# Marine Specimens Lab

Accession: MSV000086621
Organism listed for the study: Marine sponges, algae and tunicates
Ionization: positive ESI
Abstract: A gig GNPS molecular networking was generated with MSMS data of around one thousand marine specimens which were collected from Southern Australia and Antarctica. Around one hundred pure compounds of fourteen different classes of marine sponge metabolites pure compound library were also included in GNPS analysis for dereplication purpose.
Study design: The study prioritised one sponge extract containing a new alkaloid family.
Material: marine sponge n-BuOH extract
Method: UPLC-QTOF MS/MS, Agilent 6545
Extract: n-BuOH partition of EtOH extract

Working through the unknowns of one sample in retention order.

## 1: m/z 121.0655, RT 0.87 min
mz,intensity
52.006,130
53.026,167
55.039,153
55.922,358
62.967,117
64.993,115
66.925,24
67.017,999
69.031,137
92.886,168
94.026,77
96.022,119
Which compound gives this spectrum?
Tentative composition C8H9O+. A better scan would help confirm this. Much of the strong signal is not assigned to this ion.

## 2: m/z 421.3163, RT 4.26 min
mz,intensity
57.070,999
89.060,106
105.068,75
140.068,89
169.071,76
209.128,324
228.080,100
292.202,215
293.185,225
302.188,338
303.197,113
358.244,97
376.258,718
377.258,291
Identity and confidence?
Losses from the precursor: C2H7N to 376.258. Small ions: 89.060 C4H9O2+, 57.070 C4H9+. Ranked ion formulas (unconfirmed): C23H41N4O3+ 0.20. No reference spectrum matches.

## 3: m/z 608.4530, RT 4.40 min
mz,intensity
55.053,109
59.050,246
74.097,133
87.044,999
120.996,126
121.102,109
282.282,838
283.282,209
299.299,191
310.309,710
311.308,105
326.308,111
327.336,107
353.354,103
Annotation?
Small ions: 121.102 C9H13+, 87.044 C4H7O2+, 74.097 C4H12N+, 59.050 C3H7O+, 55.053 C4H7+. Formula: undetermined. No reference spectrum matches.

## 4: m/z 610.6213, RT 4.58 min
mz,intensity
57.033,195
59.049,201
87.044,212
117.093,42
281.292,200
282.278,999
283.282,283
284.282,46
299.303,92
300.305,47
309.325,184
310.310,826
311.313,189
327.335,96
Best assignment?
Small ions: 87.044 C4H7O2+, 59.049 C3H7O+, 57.033 C3H5O+. Ranked ion formulas (unconfirmed): C38H80N3O2+ 0.26. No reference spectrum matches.

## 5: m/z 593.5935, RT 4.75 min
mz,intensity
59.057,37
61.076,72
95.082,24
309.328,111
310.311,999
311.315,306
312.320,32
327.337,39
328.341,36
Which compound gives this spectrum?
[M+H]+ of C38H76N2O2; probably CCCCCCCCCCCCCCCCCC(=O)NCCNC(=O)CCCCCCCCCCCCCCCCC or a near isomer. Class: Fatty Acyls.
Peak assignments: 61.076 C2H9N2+; 309.328 C20H41N2+; 310.311 C20H40NO+
Possible structures for C38H76N2O2 [M+H]+ (probability): 0.73 CCCCCCCCCCCCCCCCCC(=O)NCCNC(=O)CCCCCCCCCCCCCCCCC; 0.27 not listed

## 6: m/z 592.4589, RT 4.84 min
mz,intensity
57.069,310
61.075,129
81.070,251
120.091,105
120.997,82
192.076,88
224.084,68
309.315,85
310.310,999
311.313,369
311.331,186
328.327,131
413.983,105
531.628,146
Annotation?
Small ions: 81.070 C6H9+, 61.075 C2H9N2+, 57.069 C4H9+. Formula: undetermined. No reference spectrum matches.

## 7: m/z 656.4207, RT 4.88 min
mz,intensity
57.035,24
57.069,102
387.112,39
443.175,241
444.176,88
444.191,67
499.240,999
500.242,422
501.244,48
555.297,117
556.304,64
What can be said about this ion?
Small ions: 57.069 C4H9+. Ranked ion formulas (unconfirmed): C31H62NO13+ 0.20. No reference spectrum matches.

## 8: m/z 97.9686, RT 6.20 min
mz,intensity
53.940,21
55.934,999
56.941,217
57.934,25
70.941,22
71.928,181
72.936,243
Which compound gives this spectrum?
Likely inorganic or metal-containing ion.
